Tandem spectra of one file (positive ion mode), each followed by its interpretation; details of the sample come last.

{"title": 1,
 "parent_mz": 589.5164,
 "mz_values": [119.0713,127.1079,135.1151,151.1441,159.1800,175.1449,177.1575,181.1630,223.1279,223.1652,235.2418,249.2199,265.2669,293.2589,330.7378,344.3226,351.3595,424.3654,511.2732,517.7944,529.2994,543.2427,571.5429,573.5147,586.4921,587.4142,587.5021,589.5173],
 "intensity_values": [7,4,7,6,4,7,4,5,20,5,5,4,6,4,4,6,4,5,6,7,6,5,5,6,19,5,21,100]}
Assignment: Best ion formula, uncertain: C38H69O4+. RT 13.2 min.

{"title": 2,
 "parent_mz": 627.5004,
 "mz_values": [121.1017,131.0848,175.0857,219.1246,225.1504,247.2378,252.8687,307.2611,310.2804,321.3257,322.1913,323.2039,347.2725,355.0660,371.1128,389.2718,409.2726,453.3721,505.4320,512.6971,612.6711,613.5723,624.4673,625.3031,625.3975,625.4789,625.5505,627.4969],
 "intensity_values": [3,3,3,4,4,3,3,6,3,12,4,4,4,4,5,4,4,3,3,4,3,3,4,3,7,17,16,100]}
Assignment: Best ion formula, uncertain: C40H67O5+. This scan alone may not settle the call. RT 13.2 min.

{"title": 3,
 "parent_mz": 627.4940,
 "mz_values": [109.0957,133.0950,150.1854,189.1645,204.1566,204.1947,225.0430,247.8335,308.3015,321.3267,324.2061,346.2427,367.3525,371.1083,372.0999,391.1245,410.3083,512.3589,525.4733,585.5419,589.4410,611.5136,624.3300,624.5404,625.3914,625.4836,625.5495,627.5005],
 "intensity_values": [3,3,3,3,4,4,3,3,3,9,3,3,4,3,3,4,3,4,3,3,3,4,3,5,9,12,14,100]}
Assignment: Best ion formula, uncertain: C40H67O5+. This scan alone may not settle the call. RT 13.3 min.

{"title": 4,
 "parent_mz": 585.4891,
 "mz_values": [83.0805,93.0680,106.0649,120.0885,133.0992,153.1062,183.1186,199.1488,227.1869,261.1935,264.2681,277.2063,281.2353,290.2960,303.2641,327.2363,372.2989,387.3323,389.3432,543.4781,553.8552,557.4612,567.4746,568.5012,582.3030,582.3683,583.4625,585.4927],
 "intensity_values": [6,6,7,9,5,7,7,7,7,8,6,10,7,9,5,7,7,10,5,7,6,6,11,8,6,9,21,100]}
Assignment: Mass differences fit C2H4 to 557.4612, C2H2O to 543.4781. Fragments with one fitting formula: 106.0649 C7H8N+. RT 13.3 min.

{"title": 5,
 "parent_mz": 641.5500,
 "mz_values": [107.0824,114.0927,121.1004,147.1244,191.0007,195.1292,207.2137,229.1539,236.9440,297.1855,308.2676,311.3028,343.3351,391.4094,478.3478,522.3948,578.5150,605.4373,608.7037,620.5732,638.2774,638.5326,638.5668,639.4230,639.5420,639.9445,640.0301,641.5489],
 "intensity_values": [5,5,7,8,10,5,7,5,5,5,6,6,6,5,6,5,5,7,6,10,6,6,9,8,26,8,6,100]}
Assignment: Best ion formula, uncertain: C42H73O4+. Another ion of the same compound would help confirm this. RT 13.3 min.

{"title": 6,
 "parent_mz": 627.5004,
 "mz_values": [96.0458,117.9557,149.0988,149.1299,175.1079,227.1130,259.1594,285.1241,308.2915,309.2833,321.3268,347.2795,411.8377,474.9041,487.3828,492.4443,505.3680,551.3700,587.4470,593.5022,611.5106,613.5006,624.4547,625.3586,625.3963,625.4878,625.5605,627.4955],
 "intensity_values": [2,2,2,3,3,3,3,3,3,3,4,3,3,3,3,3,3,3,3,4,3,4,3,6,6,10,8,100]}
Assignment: Best ion formula, uncertain: C40H67O5+. This scan alone may not settle the call. RT 13.3 min.

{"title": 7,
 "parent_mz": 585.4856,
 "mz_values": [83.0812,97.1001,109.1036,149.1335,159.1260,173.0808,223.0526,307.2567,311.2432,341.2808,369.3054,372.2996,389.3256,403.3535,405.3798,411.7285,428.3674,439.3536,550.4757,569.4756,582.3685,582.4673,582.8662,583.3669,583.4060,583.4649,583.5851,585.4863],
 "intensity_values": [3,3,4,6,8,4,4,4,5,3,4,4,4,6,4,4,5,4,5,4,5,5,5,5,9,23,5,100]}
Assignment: Best ion formula, uncertain: C38H65O4+. This scan alone may not settle the call. RT 13.3 min.

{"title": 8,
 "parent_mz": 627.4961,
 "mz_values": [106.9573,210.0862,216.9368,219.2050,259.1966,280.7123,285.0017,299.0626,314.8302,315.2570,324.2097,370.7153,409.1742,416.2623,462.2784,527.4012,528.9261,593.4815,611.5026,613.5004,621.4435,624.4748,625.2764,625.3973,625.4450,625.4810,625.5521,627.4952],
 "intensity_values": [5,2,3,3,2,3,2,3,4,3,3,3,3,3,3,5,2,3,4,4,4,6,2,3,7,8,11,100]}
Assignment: Best ion formula, uncertain: C40H67O5+. This scan alone may not settle the call. RT 13.3 min.

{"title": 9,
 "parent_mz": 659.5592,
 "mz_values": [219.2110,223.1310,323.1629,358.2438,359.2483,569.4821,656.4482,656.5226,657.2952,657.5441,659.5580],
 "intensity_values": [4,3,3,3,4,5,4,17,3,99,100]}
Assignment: Best ion formula, uncertain: C42H75O5+. RT 13.3 min.

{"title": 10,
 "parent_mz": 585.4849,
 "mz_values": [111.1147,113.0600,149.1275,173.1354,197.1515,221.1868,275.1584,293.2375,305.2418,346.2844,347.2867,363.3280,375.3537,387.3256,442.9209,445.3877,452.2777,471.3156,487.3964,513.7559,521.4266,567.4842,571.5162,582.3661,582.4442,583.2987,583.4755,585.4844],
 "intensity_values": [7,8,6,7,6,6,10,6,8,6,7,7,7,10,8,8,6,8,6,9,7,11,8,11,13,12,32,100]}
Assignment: Best ion formula, uncertain: C38H65O4+. RT 13.3 min.

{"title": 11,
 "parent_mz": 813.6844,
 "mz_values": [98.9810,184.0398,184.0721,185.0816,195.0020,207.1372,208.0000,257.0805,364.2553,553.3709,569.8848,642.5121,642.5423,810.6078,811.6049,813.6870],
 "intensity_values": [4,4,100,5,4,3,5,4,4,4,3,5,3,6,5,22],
 "annotation": ["","","C5H15NO4P+","","","","C5H7NO6P+","","","","","","","","","C47H94N2O6P+ precursor"]}
Assignment: Likely the lipid SM 42:2;O2 (C47H93N2O6P, [M+H]+). Estimated probability 0.75. RT 13.3 min.

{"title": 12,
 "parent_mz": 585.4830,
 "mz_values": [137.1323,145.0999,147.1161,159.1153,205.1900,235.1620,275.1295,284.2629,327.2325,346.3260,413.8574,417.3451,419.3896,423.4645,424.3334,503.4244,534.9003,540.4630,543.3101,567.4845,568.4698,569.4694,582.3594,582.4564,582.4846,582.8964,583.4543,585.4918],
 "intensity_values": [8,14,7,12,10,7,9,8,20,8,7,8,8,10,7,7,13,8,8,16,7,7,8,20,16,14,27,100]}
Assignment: Best ion formula, uncertain: C38H65O4+. This scan alone may not settle the call. RT 13.3 min.

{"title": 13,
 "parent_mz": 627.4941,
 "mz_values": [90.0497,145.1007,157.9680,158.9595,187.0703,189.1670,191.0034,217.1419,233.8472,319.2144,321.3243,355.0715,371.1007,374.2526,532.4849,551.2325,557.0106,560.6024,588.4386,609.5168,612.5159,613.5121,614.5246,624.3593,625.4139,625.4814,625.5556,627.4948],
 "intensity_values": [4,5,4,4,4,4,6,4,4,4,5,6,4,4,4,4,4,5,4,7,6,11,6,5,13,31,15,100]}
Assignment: Best ion formula, uncertain: C40H67O5+. This scan alone may not settle the call. RT 13.4 min.

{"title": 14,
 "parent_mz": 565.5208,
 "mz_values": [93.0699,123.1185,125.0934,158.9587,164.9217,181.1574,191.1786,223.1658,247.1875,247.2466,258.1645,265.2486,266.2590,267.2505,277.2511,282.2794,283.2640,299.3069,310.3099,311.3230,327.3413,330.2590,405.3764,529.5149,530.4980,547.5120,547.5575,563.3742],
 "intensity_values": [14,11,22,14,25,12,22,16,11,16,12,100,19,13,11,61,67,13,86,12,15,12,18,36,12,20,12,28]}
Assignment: The ion is C36H69O4+. This scan alone may not settle the call. Some main peaks are unassigned, so the spectrum may be mixed. RT 13.4 min.

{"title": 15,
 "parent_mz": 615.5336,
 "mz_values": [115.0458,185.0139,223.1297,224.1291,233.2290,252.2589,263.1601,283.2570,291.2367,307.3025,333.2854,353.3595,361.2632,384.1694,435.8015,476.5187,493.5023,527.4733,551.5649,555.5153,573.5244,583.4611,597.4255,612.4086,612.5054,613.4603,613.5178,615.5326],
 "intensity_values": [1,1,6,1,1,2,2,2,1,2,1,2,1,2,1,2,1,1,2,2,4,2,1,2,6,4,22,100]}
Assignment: Best ion formula, uncertain: C40H71O4+. RT 13.4 min.

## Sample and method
Species: Mus musculus
MS platform: maXis
Study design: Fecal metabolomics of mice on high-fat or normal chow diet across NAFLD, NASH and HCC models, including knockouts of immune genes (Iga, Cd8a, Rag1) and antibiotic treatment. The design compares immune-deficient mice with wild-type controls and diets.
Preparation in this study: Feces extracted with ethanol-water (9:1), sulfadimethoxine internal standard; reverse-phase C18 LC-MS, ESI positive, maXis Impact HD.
Sample metadata: extract: ethanol-water (9:1); antibiotics: none; health: NASH, HCC, no IgA; method: reverse phase C18, ESI positive, maXis Impact HD; treatment: high-fat diet; strain: C57Bl/6; time: 11 months; material: feces; genotype: Iga knockout
Project: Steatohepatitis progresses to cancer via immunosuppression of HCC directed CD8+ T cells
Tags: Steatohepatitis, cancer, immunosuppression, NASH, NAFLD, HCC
